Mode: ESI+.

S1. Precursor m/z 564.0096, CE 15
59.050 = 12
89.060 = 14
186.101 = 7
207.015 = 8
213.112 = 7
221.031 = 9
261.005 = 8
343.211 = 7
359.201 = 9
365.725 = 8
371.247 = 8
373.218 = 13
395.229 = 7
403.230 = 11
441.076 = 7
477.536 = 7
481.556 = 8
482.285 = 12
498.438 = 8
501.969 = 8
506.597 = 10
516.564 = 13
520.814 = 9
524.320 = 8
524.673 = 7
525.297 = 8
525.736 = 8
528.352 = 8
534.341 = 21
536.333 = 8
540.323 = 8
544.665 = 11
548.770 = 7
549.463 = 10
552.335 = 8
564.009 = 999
Reads as multiply charged ion. Another ion of the same compound would help confirm this. Estimated probability 0.90. The spectrum may be mixed. Retention 502 s.

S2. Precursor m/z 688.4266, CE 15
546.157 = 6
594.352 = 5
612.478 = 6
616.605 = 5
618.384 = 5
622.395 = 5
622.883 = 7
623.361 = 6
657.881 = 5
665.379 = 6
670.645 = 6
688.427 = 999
Reads as multiply charged ion. Another ion of the same compound would help confirm this. Estimated probability 0.90. The spectrum may be mixed. Retention 494 s.

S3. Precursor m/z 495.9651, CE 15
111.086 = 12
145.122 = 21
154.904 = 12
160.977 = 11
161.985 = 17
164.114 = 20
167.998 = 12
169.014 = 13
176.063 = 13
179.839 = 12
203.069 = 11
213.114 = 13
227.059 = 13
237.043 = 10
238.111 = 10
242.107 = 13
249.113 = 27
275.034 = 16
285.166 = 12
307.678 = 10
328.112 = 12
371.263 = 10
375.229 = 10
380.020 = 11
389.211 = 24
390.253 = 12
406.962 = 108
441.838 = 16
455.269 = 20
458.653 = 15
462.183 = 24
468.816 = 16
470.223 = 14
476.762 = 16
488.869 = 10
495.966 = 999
Reads as multiply charged ion. Another ion of the same compound would help confirm this. Estimated probability 0.90. The spectrum may be mixed. Retention 490 s.

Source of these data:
Mass spectrometer: Waters SYNAPT G2-S
